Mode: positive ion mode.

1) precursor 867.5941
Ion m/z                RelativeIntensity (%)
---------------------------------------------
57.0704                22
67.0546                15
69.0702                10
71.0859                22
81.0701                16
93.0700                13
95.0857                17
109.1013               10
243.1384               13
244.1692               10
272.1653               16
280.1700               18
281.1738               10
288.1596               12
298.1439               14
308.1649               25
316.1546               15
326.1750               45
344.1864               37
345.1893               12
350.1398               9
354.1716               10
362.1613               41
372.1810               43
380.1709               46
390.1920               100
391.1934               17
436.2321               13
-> Fragments with one fitting formula: 109.1013 C8H13+, 95.0857 C7H11+, 93.0700 C7H9+, 81.0701 C6H9+, 71.0859 C5H11+, 69.0702 C5H9+, 67.0546 C5H7+, 57.0704 C4H9+. No confident formula. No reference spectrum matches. It comes off at 7.4 min.

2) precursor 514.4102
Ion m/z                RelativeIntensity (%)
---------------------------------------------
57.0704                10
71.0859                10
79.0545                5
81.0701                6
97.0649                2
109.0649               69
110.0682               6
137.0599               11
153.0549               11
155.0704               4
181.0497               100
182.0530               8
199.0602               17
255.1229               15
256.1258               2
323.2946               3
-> Fragments with one fitting formula: 153.0549 C8H9O3+, 137.0599 C8H9O2+, 109.0649 C7H9O+, 81.0701 C6H9+, 79.0545 C6H7+, 71.0859 C5H11+, 57.0704 C4H9+. No confident formula. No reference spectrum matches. It comes off at 7.4 min.

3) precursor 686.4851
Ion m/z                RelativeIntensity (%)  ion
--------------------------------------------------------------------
57.0704                17                     C4H9+
71.0859                14                     C5H11+
81.0701                8                      C6H9+
85.1014                7                      C6H13+
95.0856                10                     C7H11+
149.0599               7                      C9H9O2+
151.0755               14                     C9H11O2+
159.0805               7                      C11H11O+
161.0963               7                      C11H13O+
169.0497               11                     C8H9O4+
169.0861               6                      C9H13O3+
177.0911               5                      C11H13O2+
187.0757               8                      C12H11O2+
189.0912               8                      C12H13O2+
195.0654               10                     C10H11O4+
197.0808               9                      C10H13O4+
205.0862               34                     C12H13O3+
221.0450               5                      C11H9O5+
223.0602               9                      C11H11O5+
223.0968               8                      C12H15O4+
233.0811               31                     C13H13O4+
234.0843               5
239.0551               5                      C11H11O6+
241.0709               27                     C11H13O6+
251.0917               100                    C13H15O5+
252.0950               18
269.1021               29                     C13H17O6+
325.1650               10                     C17H25O6+
-> Ion formula probably C37H68NO10+. It comes off at 7.4 min.

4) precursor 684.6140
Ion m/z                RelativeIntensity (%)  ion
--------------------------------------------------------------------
57.0704                77                     C4H9+
67.0547                19                     C5H7+
71.0859                71                     C5H11+
81.0701                42                     C6H9+
83.0858                18                     C6H11+
85.1014                30                     C6H13+
95.0856                59                     C7H11+
97.1013                13                     C7H13+
109.1013               35                     C8H13+
123.1170               14                     C9H15+
149.0600               43                     C9H9O2+
155.1432               15                     C10H19O+
195.0654               16                     C10H11O4+
205.0861               27                     C12H13O3+
221.0448               42
233.0811               28
239.0553               64
241.0709               21
251.0917               100
262.1440               12
269.1023               27
308.1497               44
309.1527               19
325.1651               12
411.3471               32                     C25H47O4+
439.3786               23                     C27H51O4+
467.4102               29                     C29H55O4+
495.4410               18                     C31H59O4+
-> Ion formula C41H82NO6+; adduct and structure open. Likely class: Glycerolipids. It comes off at 7.4 min.

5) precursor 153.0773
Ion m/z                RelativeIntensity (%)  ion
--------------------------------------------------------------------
56.0500                6                      C3H6N+ (loss of C3H3N3O)
59.0609                12                     C2H7N2+ (loss of C4H2N2O)
68.0499                5                      C4H6N+ (loss of C2H3N3O)
69.0452                8                      C3H5N2+ (loss of C3H4N2O)
70.0404                30
70.0655                16                     C4H8N+ (loss of C2HN3O)
71.0244                5                      C2H3N2O+ (loss of C4H6N2)
71.0608                8                      C3H7N2+ (loss of C3H2N2O)
72.0448                27                     C3H6NO+ (loss of C3H3N3)
83.0606                7                      C4H7N2+ (loss of C2H2N2O)
85.0398                32                     C3H5N2O+ (loss of C3H4N2)
85.0762                17                     C4H9N2+ (loss of C2N2O)
95.0241                6                      C4H3N2O+ (loss of C2H6N2)
95.0605                22                     C5H7N2+ (loss of CH2N2O)
97.0761                7                      C5H9N2+ (loss of CN2O)
109.0762               11
110.0714               45                     C5H8N3+ (loss of HNCO)
111.0667               46                     C4H7N4+ (loss of C2H2O)
111.0793               26
111.0918               27
112.0507               100                    C4H6N3O+ (loss of C2H3N)
112.0871               80
113.0540               6
113.0711               4                      C5H9N2O+ (loss of CN2)
113.1075               5
122.0715               7
136.0872               41
138.0665               8
-> Ion formula probably C6H9N4O+. It comes off at 7.4 min.

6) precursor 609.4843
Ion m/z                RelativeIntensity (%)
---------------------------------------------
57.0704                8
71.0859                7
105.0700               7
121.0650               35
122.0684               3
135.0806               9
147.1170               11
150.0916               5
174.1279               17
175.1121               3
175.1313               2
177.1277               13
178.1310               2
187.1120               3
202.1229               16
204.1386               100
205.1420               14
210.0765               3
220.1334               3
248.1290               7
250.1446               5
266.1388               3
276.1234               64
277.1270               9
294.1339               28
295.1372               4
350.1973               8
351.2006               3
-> Tentative formulas, best first: C35H65N2O6+ (81% of fragment height). If C35H65N2O6+: peaks explained: 294.1339 C15H20NO5+, 276.1234 C15H18NO4+, 250.1446 C14H20NO3+, 248.1290 C14H18NO3+, 204.1386 C13H18NO+, 202.1229 C13H16NO+, 177.1277 C12H17O+, 174.1279 C12H16N+, 150.0916 C9H12NO+, 147.1170 C11H15+, 135.0806 C9H11O+, 121.0650 C8H9O+, 105.0700 C8H9+, 71.0859 C5H11+, 57.0704 C4H9+. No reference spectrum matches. It comes off at 7.4 min.

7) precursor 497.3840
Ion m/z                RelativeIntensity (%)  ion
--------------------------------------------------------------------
57.0705                10                     C4H9+
71.0859                12                     C5H11+
79.0546                6                      C6H7+
81.0702                7                      C6H9+
97.0650                2
109.0650               79                     C7H9O+
110.0683               6
125.0599               3
137.0600               10                     C8H9O2+
153.0549               14                     C8H9O3+
155.0704               4
181.0497               100                    C9H9O4+
182.0532               12
199.0603               12                     C9H11O5+
255.1232               7                      C13H19O5+
-> Ion formula probably C29H53O6+. It comes off at 7.4 min.
Possible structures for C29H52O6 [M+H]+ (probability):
  2,3-bis(decoxycarbonyl)cyclohexane-1-carboxylic acid, CCCCCCCCCCOC(=O)C1CCCC(C(=O)O)C1C(=O)OCCCCCCCCCC: 0.04
  CC(C)CCCCCCCOC(=O)C1CCCC(C(=O)O)C1C(=O)OCCCCCCCC(C)C: 0.04
  2,6-bis(decoxycarbonyl)cyclohexane-1-carboxylic acid, CCCCCCCCCCOC(=O)C1CCCC(C(=O)OCCCCCCCCCC)C1C(=O)O: 0.04
  CC(C)CCCCCCCOC(=O)C1CCC(C(=O)O)CC1C(=O)OCCCCCCCC(C)C: 0.04
  other: 0.84

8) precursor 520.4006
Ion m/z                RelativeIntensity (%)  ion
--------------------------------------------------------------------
57.0705                51                     C4H9+
67.0547                10                     C5H7+
71.0859                43                     C5H11+
73.9612                4
81.0701                6                      C6H9+
85.1013                8                      C6H13+
95.0857                12                     C7H11+
109.1015               7                      C8H13+
121.1011               4                      C9H13+
137.1324               5                      C10H17+
149.0965               18                     C10H13O+
149.1318               4                      C11H17+
163.1118               8                      C11H15O+
173.0960               6                      C12H13O+
176.1363               5
190.1227               13                     C12H16NO+
191.1071               32                     C12H15O2+
224.0626               5
230.9378               5
232.1335               24                     C14H18NO2+
250.1443               100                    C14H20NO3+
251.1474               12
278.1398               31                     C15H20NO4+
296.1501               11                     C15H22NO5+
372.8992               4
393.3934               5
509.5687               4
520.4001               17                     precursor
-> Ion formula probably C31H54NO5+. It comes off at 7.4 min.

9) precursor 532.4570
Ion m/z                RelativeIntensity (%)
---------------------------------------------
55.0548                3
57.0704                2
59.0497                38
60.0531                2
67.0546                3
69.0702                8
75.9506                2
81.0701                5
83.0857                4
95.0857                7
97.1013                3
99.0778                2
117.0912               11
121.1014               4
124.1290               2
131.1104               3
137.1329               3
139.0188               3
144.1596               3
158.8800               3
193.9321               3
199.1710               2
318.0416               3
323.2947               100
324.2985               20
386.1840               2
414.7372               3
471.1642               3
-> Ion C30H62NO6+, likely [M+NH4]+ of C30H58O6; structure open. Much of the strong signal is not assigned to this ion. It comes off at 7.4 min.

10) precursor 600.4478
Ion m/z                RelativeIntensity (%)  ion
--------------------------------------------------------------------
57.0704                5                      C4H9+
71.0859                6                      C5H11+
107.0856               2
133.0650               8                      C9H9O+
135.0805               2
151.0755               6                      C9H11O2+
161.0600               13                     C10H9O2+
179.0704               16                     C10H11O3+
181.0859               3
189.0548               5                      C11H9O3+
197.0810               5                      C10H13O4+
207.0654               38                     C11H11O4+
208.0688               4
225.0760               100                    C11H13O5+
226.0793               11
243.0865               3
281.1386               16                     C15H21O5+
282.1425               2
299.1493               5                      C15H23O6+
337.2014               6
-> Ion C33H62NO8+, likely [M+NH4]+ of C33H58O8; structure open. Likely class: Carboxylic acids and derivatives. It comes off at 7.4 min.

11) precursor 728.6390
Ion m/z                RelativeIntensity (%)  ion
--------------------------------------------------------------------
57.0704                40                     C4H9+
67.0547                19                     C5H7+
69.0703                14                     C5H9+
71.0859                34                     C5H11+
81.0701                32                     C6H9+
83.0857                16                     C6H11+
85.1014                18                     C6H13+
93.0699                8                      C7H9+
95.0856                48                     C7H11+
97.1013                10                     C7H13+
109.1014               26                     C8H13+
155.1432               9                      C10H19O+
161.0964               12                     C11H13O+
189.0911               18                     C12H13O2+
207.1018               27                     C12H15O3+
217.0861               12                     C13H13O3+
233.0812               21
235.0968               31                     C13H15O4+
251.0915               13
261.0763               17
279.0866               84
280.0900               18
297.0972               100
298.1003               20
411.3470               26                     C25H47O4+
439.3787               25                     C27H51O4+
465.3949               10
493.4263               9
-> Ion formula probably C43H86NO7+. Another ion of the same compound would help confirm this. It comes off at 7.5 min.

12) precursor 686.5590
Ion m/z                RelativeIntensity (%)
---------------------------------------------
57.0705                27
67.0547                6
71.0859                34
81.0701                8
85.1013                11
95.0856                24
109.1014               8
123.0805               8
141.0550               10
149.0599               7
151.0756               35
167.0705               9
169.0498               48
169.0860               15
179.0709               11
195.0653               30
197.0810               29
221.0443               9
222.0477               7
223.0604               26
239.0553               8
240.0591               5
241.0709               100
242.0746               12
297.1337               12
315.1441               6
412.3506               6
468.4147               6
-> Fragments with one fitting formula: 169.0498 C8H9O4+, 167.0705 C9H11O3+, 151.0756 C9H11O2+, 141.0550 C7H9O3+, 123.0805 C8H11O+, 109.1014 C8H13+, 95.0856 C7H11+, 85.1013 C6H13+, 81.0701 C6H9+, 71.0859 C5H11+, 67.0547 C5H7+. No confident formula. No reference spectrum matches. It comes off at 7.5 min.

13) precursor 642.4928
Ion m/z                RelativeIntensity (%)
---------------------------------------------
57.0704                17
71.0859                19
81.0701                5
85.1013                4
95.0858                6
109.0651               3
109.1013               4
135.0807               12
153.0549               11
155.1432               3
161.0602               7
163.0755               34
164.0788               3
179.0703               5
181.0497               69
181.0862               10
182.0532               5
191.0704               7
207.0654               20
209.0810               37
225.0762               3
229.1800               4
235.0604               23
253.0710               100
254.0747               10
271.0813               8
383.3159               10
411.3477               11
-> Fragments with one fitting formula: 153.0549 C8H9O3+, 135.0807 C9H11O+, 95.0858 C7H11+, 71.0859 C5H11+, 57.0704 C4H9+. No confident formula. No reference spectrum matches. It comes off at 7.5 min.

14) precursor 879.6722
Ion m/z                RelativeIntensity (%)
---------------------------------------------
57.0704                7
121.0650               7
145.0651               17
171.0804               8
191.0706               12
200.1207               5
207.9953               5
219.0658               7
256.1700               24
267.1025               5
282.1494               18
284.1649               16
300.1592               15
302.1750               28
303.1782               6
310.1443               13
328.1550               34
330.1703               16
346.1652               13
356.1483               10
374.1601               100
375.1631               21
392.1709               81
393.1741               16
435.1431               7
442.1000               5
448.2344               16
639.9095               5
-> Fragments with one fitting formula: 121.0650 C8H9O+, 57.0704 C4H9+. No confident formula. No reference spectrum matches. It comes off at 7.5 min.

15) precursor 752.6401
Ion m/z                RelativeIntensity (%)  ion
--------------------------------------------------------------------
55.0548                17                     C4H7+
57.0704                59                     C4H9+
67.0547                38                     C5H7+
69.0702                25                     C5H9+
71.0859                61                     C5H11+
81.0701                68                     C6H9+
83.0857                29                     C6H11+
85.1014                31                     C6H13+
93.0701                17                     C7H9+
95.0857                100                    C7H11+
97.1013                22                     C7H13+
99.0806                9                      C6H11O+
107.0857               13                     C8H11+
109.1014               46                     C8H13+
121.1013               19                     C9H13+
123.1170               16                     C9H15+
133.1015               11                     C10H13+
135.1169               20                     C10H15+
155.1431               9                      C10H19O+
285.2431               11                     C17H33O3+
437.3637               11                     C27H49O4+
439.3784               37                     C27H51O4+
440.3807               13
453.3575               13                     C27H49O5+
465.3932               13                     C29H53O4+
467.4102               14                     C29H55O4+
493.4260               14                     C31H57O4+
547.4713               11                     C35H63O4+
-> Ion formula probably C45H86NO7+. It comes off at 7.5 min.

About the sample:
Sample origin: Mus musculus
Acquired on: Q Exactive
Method: C18 positive mode DDA Q Exactive
Data set: Maternal Infant Mouse Antibiotics
Keywords: antibiotics, milk
